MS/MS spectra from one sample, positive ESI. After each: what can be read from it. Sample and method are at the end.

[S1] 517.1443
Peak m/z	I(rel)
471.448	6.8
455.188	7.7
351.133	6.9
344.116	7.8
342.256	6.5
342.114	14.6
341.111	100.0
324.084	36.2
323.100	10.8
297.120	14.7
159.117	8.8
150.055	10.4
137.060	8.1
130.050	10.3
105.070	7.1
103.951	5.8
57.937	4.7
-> Small ions: 159.117 C12H15+, 130.050 C5H8NO3+, 105.070 C8H9+. No confident formula. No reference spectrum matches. tR 178 s.

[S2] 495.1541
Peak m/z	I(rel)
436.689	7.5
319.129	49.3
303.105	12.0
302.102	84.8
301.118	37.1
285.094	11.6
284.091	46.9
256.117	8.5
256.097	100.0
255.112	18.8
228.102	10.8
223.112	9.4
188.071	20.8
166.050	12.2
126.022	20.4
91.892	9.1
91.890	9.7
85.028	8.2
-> Small ions: 85.028 C4H5O2+. Tentative formulas, best first: C21H27N4O8S+, score 0.16. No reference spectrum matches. tR 182 s.

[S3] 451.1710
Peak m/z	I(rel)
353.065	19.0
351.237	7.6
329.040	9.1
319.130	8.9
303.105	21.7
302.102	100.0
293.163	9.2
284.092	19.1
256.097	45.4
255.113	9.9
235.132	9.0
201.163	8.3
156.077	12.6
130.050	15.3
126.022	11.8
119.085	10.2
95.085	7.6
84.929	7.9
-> Small ions: 156.077 C6H10N3O2+, 130.050 C5H8NO3+, 119.085 C9H11+, 95.085 C7H11+. No confident formula. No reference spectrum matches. tR 183 s.

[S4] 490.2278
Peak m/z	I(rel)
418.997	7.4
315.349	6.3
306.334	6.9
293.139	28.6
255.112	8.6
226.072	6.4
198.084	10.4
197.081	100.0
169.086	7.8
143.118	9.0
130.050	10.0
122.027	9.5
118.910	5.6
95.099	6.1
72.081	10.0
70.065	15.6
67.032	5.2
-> Small ions: 143.118 C7H15N2O+, 130.050 C5H8NO3+, 72.081 C4H10N+, 70.065 C4H8N+. No confident formula. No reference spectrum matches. tR 183 s.

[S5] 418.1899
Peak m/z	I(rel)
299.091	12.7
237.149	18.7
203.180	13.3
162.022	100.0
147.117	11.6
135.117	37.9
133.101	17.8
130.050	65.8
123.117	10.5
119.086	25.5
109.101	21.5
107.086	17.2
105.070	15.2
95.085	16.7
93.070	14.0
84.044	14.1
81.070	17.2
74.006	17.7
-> Tentative formulas, best first: C19H32NO7S+, score 0.75. Assuming C19H32NO7S+: peaks explained: 237.149 C14H21O3+, 203.180 C15H23+, 162.022 C5H8NO3S+, 147.117 C11H15+, 135.117 C10H15+, 133.101 C10H13+, 123.117 C9H15+, 119.086 C9H11+, 109.101 C8H13+, 107.086 C8H11+, 105.070 C8H9+, 95.085 C7H11+, 93.070 C7H9+, 81.070 C6H9+. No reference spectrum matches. tR 194 s.

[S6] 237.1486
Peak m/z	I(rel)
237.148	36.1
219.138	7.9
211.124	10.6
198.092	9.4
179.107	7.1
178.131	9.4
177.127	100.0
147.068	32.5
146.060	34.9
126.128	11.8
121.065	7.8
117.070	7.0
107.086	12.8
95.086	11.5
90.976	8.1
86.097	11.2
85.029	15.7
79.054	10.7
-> Neutral losses: C2H4O2 to 177.127. Small ions: 126.128 C8H16N+, 121.065 C8H9O+, 117.070 C9H9+, 107.086 C8H11+, 95.086 C7H11+, 86.097 C5H12N+, 85.029 C4H5O2+, 79.054 C6H7+. No confident formula. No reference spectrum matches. tR 196 s.

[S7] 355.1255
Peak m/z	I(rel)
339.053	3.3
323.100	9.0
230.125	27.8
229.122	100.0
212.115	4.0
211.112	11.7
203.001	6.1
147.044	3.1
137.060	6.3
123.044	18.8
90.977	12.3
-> Tentative composition C17H20N2NaO5+. This ion alone may not settle the call. Confidence 0.63. tR 199 s.
Assigned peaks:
  m/z 123.044 C7H7O2+
  m/z 137.060 C8H9O2+
  m/z 211.112 C15H15O+
  m/z 229.122 C15H17O2+
  m/z 323.100 C16H16N2NaO4+ (loss of CH4O)

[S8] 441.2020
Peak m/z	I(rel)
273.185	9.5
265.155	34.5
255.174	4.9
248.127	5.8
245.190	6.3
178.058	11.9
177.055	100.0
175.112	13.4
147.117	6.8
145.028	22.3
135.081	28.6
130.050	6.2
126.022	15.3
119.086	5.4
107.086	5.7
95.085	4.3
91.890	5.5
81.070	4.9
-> Likely Diferuloyl putrescine, COc1cc(C=CC(=O)NCCCCNC(=O)C=Cc2ccc(O)c(OC)c2)ccc1O (C24H28N2O6, [M+H]+). Likely class: Cinnamic acids and derivatives. Confidence 0.87. tR 200 s.
Assigned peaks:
  m/z 81.070 C6H9+
  m/z 95.085 C7H11+
  m/z 107.086 C8H11+
  m/z 119.086 C9H11+
  m/z 130.050 C5H8NO3+
  m/z 135.081 C9H11O+
  m/z 145.028 C9H5O2+
  m/z 147.117 C11H15+
  m/z 175.112 C12H15O+
  m/z 177.055 C10H9O3+ feruloyl acylium
  m/z 245.190 C17H25O+
  m/z 248.127 C14H18NO3+ (piece *CCCCNC(=O)C=Cc1ccc(O)c(OC)c1)
  m/z 255.174 C18H23O+
  m/z 265.155 C14H21N2O3+ (piece *NCCCCNC(=O)C=Cc1ccc(O)c(OC)c1)
  m/z 273.185 C18H25O2+
Structure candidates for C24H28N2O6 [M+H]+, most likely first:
  Diferuloyl putrescine, COc1cc(C=CC(=O)NCCCCNC(=O)C=Cc2ccc(O)c(OC)c2)ccc1O (0.87)
  other (0.13)

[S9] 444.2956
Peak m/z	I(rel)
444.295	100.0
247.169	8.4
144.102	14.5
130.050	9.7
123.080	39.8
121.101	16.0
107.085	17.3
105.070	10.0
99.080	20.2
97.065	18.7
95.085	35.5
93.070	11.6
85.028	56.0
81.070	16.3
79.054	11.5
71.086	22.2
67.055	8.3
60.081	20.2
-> Likely formula C23H41NO7 ([M+H]+, ion C23H42NO7+). Confidence 0.92. tR 202 s.
Assigned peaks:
  m/z 60.081 C3H10N+
  m/z 67.055 C5H7+
  m/z 71.086 C5H11+
  m/z 79.054 C6H7+
  m/z 81.070 C6H9+
  m/z 85.028 C4H5O2+
  m/z 93.070 C7H9+
  m/z 95.085 C7H11+
  m/z 97.065 C6H9O+
  m/z 99.080 C6H11O+
  m/z 105.070 C8H9+
  m/z 107.085 C8H11+
  m/z 121.101 C9H13+
  m/z 123.080 C8H11O+
  m/z 130.050 C5H8NO3+
  m/z 144.102 C7H14NO2+
  m/z 444.295 precursor

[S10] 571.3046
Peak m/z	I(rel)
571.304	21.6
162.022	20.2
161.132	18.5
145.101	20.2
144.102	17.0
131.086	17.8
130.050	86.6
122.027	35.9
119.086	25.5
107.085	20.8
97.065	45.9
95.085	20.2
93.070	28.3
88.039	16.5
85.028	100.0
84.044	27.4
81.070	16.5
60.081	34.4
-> Small ions: 161.132 C12H17+, 145.101 C11H13+, 144.102 C7H14NO2+, 131.086 C10H11+, 130.050 C5H8NO3+, 119.086 C9H11+, 107.085 C8H11+, 97.065 C6H9O+, 95.085 C7H11+, 93.070 C7H9+, 88.039 C3H6NO2+, 85.028 C4H5O2+, 84.044 C4H6NO+, 81.070 C6H9+, 60.081 C3H10N+. Tentative formulas, best first: C28H47N2O8S+, score 0.45. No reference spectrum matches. tR 205 s.

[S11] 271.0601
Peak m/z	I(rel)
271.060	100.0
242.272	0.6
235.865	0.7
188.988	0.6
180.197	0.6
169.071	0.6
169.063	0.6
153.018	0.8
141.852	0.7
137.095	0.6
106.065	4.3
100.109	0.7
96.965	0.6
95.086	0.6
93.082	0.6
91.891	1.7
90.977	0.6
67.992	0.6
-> Small ions: 106.065 C7H8N+. No confident formula. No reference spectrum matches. tR 206 s.

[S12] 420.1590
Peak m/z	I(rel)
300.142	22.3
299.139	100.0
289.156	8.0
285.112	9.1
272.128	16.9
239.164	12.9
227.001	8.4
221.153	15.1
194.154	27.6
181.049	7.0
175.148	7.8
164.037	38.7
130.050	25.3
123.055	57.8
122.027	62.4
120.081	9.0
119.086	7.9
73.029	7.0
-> Tentative formulas, best first: C20H26N3O5S+, score 0.73. The first would be C20H25N3O5S as [M+H]+. Assuming C20H26N3O5S+: main product ions: 299.139 C17H19N2O3+, 289.156 C16H21N2O3+, 285.112 C17H17O4+, 239.164 C14H23O3+, 227.001 C9H7O5S+, 221.153 C14H21O2+, 194.154 C12H20NO+, 181.049 C9H9O4+, 175.148 C13H19+, 164.037 C5H10NO3S+, 130.050 C5H8NO3+, 123.055 C6H7N2O+, 122.027 C3H8NO2S+, 120.081 C8H10N+, 119.086 C9H11+, 73.029 C3H5O2+. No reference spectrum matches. tR 207 s.

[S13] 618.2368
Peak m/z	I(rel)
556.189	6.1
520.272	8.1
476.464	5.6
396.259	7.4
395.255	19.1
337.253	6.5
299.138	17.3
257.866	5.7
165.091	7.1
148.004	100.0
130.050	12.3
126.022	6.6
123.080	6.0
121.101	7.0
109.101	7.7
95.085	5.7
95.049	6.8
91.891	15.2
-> Likely formula C26H45NO10S2 ([M+Na]+, ion C26H45NNaO10S2+). Likely class: Steroids and steroid derivatives. Confidence 0.75. tR 210 s.
Assigned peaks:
  m/z 95.049 C6H7O+
  m/z 95.085 C7H11+
  m/z 109.101 C8H13+
  m/z 121.101 C9H13+
  m/z 123.080 C8H11O+
  m/z 126.022 C2H8NO3S+
  m/z 130.050 C5H8NO3+
  m/z 165.091 C10H13O2+
  m/z 299.138 C15H25NOS2+•
  m/z 520.272 C26H43NNaO6S+ (loss of H2O4S)
Structure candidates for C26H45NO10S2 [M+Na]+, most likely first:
  CC(CCC(=O)NCCS(=O)(=O)O)C1CCC2C3C(OS(=O)(=O)O)CC4CC(O)CCC4(C)C3CC(O)C12C (0.21)
  3-Sulfocholyltaurine, CC(CCC(=O)NCCS(=O)(=O)O)C1CCC2C3C(O)CC4CC(OS(=O)(=O)O)CCC4(C)C3CC(O)C12C (0.18)
  CC(CCC(=O)NCCS(=O)(=O)O)C1CCC2C3C(OS(=O)(=O)O)C(O)C4CC(O)CCC4(C)C3CCC12C (0.05)
  other (0.56)

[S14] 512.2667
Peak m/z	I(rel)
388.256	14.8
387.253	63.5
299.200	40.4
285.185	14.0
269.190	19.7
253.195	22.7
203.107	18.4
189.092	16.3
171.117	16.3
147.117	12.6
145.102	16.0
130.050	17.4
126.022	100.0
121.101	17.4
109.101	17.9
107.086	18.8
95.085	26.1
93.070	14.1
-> Tentative composition C26H42NO7S+. Confidence 0.79. tR 211 s.
Assigned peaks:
  m/z 93.070 C7H9+
  m/z 95.085 C7H11+
  m/z 107.086 C8H11+
  m/z 109.101 C8H13+
  m/z 121.101 C9H13+
  m/z 126.022 C2H8NO3S+
  m/z 130.050 C5H8NO3+
  m/z 145.102 C11H13+
  m/z 147.117 C11H15+
  m/z 171.117 C13H15+
  m/z 189.092 C12H13O2+
  m/z 203.107 C13H15O2+
  m/z 253.195 C19H25+
  m/z 269.190 C19H25O+
  m/z 285.185 C19H25O2+
  m/z 299.200 C20H27O2+
  m/z 387.253 C24H35O4+

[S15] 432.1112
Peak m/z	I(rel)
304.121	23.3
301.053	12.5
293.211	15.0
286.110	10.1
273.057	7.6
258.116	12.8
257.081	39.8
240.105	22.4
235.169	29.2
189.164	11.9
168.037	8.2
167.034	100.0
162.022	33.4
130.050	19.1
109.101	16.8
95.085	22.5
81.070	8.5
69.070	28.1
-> Small ions: 130.050 C5H8NO3+, 109.101 C8H13+, 95.085 C7H11+, 81.070 C6H9+, 69.070 C5H9+. No confident formula. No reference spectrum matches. tR 213 s.

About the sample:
Organism: Mus sp.
Instrument: Q Exactive
Sample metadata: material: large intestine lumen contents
Title: Mice GI lumen contents
Keywords: Metabolomics, Mice, Mice GI contents
